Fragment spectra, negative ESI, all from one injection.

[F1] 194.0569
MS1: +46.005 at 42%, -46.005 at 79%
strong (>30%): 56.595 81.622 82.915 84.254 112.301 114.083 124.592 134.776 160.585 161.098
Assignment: Best ion formula, uncertain: C8H8N3O3-. Another ion of the same compound would help confirm this. Some main peaks are unassigned, so the spectrum may be mixed. tR 6.5 min. CE 40.

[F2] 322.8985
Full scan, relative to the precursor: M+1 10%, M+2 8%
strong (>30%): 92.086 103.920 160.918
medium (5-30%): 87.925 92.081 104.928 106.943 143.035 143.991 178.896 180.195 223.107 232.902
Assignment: Reads as inorganic or metal-containing ion. tR 6.5 min. CE 40.

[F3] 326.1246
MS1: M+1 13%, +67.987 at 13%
strong (>30%): 147.045 [C9H7O2-] 164.072 [C9H10NO2-]
medium (5-30%): 63.219 70.646 88.988 [C2HO4-] 197.621 204.685
Assignment: C15H20NO7-; most likely C15H21NO7 as [M-H]-. No structure assigned. tR 6.5 min. CE 40.
Candidates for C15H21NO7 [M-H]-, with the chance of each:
  OCC(=Cc1ccc(O)cc1)NC1OC(CO)C(O)C(O)C1O 0.15
  O=c1cc2c(c(OC3OC(CO)C(O)C(O)C3O)[nH]1)CCCC2 0.03
  O=c1[nH]c(OC2OC(CO)C(O)C(O)C2O)cc2c1CCCC2 0.03
  none of these 0.79

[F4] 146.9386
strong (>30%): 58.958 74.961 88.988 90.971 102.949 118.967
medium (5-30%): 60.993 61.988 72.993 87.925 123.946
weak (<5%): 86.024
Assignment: Reads as inorganic or metal-containing ion. The spectrum may be mixed. tR 6.5 min. CE 40.

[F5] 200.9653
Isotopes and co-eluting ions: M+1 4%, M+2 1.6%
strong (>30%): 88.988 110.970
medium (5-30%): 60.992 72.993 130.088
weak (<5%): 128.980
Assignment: Reads as inorganic or metal-containing ion. tR 6.5 min. CE 40.

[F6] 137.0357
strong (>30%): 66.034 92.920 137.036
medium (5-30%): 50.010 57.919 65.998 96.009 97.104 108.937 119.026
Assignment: Composition C6H5N2O2-; not identified further. The spectrum may be mixed. tR 6.6 min. CE 40.

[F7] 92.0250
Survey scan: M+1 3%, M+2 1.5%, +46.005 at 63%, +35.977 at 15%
strong (>30%): 65.014 [C3HN2-]
medium (5-30%): 92.025 [C4H2N3- precursor]
Assignment: C4H2N3-; most likely C4H3N3 as [M-H]-. No structure assigned. A better scan would help confirm this. tR 6.6 min. CE 40.
Candidates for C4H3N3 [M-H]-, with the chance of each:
  2-(aminomethylidene)propanedinitrile, N#CC(C#N)=CN 0.43
  2-aminobut-2-enedinitrile, N#CC=C(N)C#N 0.04
  1H-pyrazole-4-carbonitrile, N#Cc1cn[nH]c1 0.03
  none of these 0.50

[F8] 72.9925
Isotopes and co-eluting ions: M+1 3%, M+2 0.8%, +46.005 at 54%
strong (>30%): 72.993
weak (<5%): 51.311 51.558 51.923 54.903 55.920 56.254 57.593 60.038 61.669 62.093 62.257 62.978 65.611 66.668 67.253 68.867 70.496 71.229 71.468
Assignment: Reads as inorganic or metal-containing ion. tR 6.7 min. CE 40.

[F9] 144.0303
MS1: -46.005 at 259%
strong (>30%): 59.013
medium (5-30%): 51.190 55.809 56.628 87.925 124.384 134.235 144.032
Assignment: Composition C5H6NO4-; not identified further. A better scan would help confirm this. Some main peaks are unassigned, so the spectrum may be mixed. tR 6.7 min. CE 40.

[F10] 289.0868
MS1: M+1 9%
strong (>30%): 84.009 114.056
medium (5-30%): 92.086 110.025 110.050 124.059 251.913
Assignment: No confident formula. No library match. tR 6.7 min. CE 40.

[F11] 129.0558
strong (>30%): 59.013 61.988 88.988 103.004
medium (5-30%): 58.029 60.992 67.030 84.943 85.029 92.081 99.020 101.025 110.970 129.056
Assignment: Best ion formula, uncertain: C6H9O3-. Possibly formed in the source. Some main peaks are unassigned, so the spectrum may be mixed. The spectrum may be mixed. tR 6.7 min. CE 40.

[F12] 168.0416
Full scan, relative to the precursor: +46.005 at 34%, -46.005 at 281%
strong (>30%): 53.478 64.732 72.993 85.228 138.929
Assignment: Best ion formula, uncertain: C6H6N3O3-. A better scan would help confirm this. Some main peaks are unassigned, so the spectrum may be mixed. tR 6.7 min. CE 40.

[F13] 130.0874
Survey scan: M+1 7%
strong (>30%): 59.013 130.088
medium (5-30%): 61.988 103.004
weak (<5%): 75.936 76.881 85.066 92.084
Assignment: Composition C6H12NO2-; not identified further. tR 6.8 min. CE 40.

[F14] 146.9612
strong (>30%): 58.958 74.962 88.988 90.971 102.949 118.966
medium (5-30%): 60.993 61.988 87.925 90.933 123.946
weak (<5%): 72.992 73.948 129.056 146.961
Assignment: Reads as inorganic or metal-containing ion. The spectrum may be mixed. tR 6.8 min. CE 40.

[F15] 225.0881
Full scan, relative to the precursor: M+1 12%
strong (>30%): 59.013 [C2H3O2-] 82.029 [C4H4NO-] 88.988 [C2HO4-] 181.099 [C9H13N2O2-]
medium (5-30%): 71.013 [C3H3O2-] 72.993 [C2HO3-] 84.990 89.024 [C3H5O3-] 112.040 [C5H6NO2-] 225.088 [C10H13N2O4- precursor]
weak (<5%): 147.859 208.910
Assignment: [M-H]- of C10H14N2O4; a weak lead is PyroGlu-Pro, O=C1CCC(C(=O)N2CCCC2C(=O)O)N1 or something close to it. Likely class: Carboxylic acids and derivatives. tR 6.8 min. CE 40.
Candidates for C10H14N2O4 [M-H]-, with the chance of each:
  PyroGlu-Pro, O=C1CCC(C(=O)N2CCCC2C(=O)O)N1 0.44
  O=C(O)C1CCC(=O)N1C(=O)C1CCCN1 0.09
  Cyclo(Pro-Glu), O=C(O)CCC1NC(=O)C2CCCN2C1=O 0.05
  none of these 0.42

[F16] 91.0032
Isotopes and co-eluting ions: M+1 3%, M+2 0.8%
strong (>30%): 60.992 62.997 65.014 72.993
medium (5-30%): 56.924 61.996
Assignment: Mass differences fit H2O to 72.993, CH2O to 60.992. No confident formula. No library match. tR 6.8 min. CE 40.

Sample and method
Organism or sample type: Canis lupus familiaris
Instrument: Thermo Q Exactive Orbitrap
Material: serum
Run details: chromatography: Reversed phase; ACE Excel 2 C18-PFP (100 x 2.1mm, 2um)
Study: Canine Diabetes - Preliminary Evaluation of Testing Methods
